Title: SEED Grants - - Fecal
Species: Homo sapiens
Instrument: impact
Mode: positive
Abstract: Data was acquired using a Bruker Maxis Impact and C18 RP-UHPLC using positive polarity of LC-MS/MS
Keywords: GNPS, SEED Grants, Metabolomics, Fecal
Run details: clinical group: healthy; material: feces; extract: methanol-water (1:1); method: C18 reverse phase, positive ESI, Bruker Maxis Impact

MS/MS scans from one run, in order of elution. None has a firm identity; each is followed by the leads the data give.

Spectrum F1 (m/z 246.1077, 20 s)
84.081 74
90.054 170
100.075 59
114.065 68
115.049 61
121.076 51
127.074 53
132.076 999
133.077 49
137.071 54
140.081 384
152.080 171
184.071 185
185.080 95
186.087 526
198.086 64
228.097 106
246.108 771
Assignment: Best ion formula, uncertain: C9H16N3O5+.
Structure candidates for C9H15N3O5 [M+H]+, most likely first: CN(CC(=O)O)C(=N)NCCCC(=O)C(=O)O (in silico), p=18%; other, p=82%
Peak assignments: 84.081: C5H10N+; 90.054: C3H8NO2+; 100.075: C5H10NO+; 114.065: C4H8N3O+; 115.049: C4H7N2O2+; 121.076: C7H9N2+; 127.074: C7H11O2+; 132.076: C4H10N3O2+; 137.071: C7H9N2O+; 140.081: C6H10N3O+; 152.080: C7H10N3O+; 184.071: C7H10N3O3+; 186.087: C7H12N3O3+; 198.086: C8H12N3O3+; 228.097: C9H14N3O4+; 246.108: precursor

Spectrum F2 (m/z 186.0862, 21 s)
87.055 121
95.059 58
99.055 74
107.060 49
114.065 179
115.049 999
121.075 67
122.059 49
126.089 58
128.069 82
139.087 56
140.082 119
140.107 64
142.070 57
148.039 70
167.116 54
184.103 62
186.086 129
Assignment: Best ion formula, uncertain: C7H12N3O3+. The call may need more than this one scan.
Peak assignments: 87.055: C3H7N2O+; 95.059: C5H7N2+; 99.055: C4H7N2O+; 107.060: C6H7N2+; 114.065: C4H8N3O+; 115.049: C4H7N2O2+; 128.069: C6H10NO2+; 140.082: C6H10N3O+; 186.086: precursor

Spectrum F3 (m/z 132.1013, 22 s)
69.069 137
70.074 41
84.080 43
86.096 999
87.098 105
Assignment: Likely formula C6H13NO2 ([M+H]+, ion C6H14NO2+). Likely class: Carboxylic acids and derivatives.
Structure candidates for C6H13NO2 [M+H]+, most likely first: Isoleucine, CCC(C)C(N)C(=O)O, p=18%; Leucine, CC(C)CC(N)C(=O)O, p=8%; Norleucine, CCCCC(N)C(=O)O, p=5%; other, p=69%
Peak assignments: 69.069: C5H9+; 84.080: C5H10N+; 86.096: C5H12N+

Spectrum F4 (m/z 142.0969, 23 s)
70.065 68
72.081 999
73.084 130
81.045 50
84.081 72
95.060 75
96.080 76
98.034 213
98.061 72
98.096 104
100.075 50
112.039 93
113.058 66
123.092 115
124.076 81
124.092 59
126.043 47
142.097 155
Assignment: Best ion formula, uncertain: C6H12N3O+.
Structure candidates for C6H11N3O [M+H]+, most likely first: 2-ethylimino-5-methylimidazolidin-4-one, CCN=C1NC(=O)C(C)N1, p=8%; 1-oxa-2,8,10-triazaspiro[4.5]dec-2-ene, C1=NOC2(C1)CCNCN2, p=3%; other, p=89%
Peak assignments: 70.065: C4H8N+; 72.081: C4H10N+; 81.045: C4H5N2+; 84.081: C5H10N+; 95.060: C5H7N2+; 98.034: C3H4N3O+; 98.061: C5H8NO+; 100.075: C5H10NO+; 142.097: precursor

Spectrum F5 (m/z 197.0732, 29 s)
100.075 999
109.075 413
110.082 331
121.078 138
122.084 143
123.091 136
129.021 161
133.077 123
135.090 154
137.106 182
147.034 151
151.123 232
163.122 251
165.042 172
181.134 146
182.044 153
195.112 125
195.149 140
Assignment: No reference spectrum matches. No confident formula. By mass alone: 123.091 C7H11N2+, 109.075 C6H9N2+.

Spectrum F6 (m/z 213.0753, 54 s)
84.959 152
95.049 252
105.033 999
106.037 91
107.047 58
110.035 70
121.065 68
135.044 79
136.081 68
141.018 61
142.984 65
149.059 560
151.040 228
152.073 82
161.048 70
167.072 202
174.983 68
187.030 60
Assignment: Likely formula C10H12O5 ([M+H]+, ion C10H13O5+).
Peak assignments: 95.049: C6H7O+; 105.033: C7H5O+; 121.065: C8H9O+; 135.044: C8H7O2+; 141.018: C6H5O4+; 149.059: C9H9O2+; 151.040: C8H7O3+

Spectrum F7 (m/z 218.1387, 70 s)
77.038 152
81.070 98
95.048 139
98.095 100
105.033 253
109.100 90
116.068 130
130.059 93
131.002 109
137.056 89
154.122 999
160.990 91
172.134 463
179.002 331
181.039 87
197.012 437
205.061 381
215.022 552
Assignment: Ion formula C10H20NO4+; adduct and structure open.

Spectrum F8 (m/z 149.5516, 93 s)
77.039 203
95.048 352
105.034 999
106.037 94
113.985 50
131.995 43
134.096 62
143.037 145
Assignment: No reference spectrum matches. No confident formula.

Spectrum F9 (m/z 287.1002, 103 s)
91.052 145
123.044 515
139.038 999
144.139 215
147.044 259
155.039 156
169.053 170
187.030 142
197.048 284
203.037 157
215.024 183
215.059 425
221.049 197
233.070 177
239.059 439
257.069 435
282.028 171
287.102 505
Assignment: [M+Na]+ of C13H16N2O4; a weak lead is Phenylacetylglutamine, NC(=O)CCC(NC(=O)Cc1ccccc1)C(=O)O or something close to it. Another ion of the same compound would help confirm this.
Peak assignments: 123.044: C7H7O2+; 139.038: C7H7O3+; 147.044: C9H7O2+; 287.102: precursor

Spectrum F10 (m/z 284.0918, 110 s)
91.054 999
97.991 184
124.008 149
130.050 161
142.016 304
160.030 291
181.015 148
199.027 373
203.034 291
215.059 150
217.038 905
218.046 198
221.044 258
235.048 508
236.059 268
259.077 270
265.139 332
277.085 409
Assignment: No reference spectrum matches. No confident formula. By mass alone: 130.050 C5H8NO3+, 91.054 C7H7+. Possible markers: 91.054 (benzyl or tropylium).

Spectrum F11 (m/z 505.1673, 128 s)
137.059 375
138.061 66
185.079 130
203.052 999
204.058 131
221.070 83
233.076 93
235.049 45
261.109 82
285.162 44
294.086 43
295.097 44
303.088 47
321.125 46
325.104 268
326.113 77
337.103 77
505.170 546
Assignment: Likely Hovetrichoside A, COc1cc(C(CO)C(OC2OC(CO)C(O)C(O)C2O)c2ccc(O)c(OC)c2)ccc1O or a close isomer (C23H30O11, [M+Na]+).
Structure candidates for C23H30O11 [M+Na]+, most likely first: Hovetrichoside A, COc1cc(C(CO)C(OC2OC(CO)C(O)C(O)C2O)c2ccc(O)c(OC)c2)ccc1O, p=33%; other, p=67%
Peak assignments: 137.059: C8H9O2+; 203.052: C6H12NaO6+; 233.076: C11H14NaO4+; 261.109: C13H18NaO4+; 295.097: C9H20NaO9+; 325.104: C17H18NaO5+; 337.103: C18H18NaO5+; 505.170: precursor

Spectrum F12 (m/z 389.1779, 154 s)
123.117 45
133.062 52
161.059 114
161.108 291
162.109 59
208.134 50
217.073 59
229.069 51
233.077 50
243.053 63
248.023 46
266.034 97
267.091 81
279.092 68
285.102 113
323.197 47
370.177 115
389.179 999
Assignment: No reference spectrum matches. No confident formula. By mass alone: 123.117 C9H15+.

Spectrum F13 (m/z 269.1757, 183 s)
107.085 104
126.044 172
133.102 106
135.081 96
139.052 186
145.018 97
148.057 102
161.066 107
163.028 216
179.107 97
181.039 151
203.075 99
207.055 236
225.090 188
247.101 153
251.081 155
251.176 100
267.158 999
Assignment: Best ion formula, uncertain: C15H25O4+. A better scan would help confirm this. Some main peaks are unassigned, so the spectrum may be mixed.

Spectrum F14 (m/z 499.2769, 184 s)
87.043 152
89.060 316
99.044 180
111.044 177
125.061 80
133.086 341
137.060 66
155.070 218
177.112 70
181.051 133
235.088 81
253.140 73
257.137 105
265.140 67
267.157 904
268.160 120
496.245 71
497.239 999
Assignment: Best ion formula, uncertain: C22H43O12+. Another ion of the same compound would help confirm this.
Peak assignments: 87.043: C4H7O2+; 89.060: C4H9O2+; 99.044: C5H7O2+; 111.044: C6H7O2+; 125.061: C7H9O2+; 133.086: C6H13O3+; 137.060: C8H9O2+; 155.070: C8H11O3+; 177.112: C8H17O4+; 181.051: C9H9O4+; 257.137: C13H21O5+; 267.157: C15H23O4+

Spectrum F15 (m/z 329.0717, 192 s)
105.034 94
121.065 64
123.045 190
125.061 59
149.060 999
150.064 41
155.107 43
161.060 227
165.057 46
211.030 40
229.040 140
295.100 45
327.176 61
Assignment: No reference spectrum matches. No confident formula. By mass alone: 125.061 C7H9O2+, 123.045 C7H7O2+.
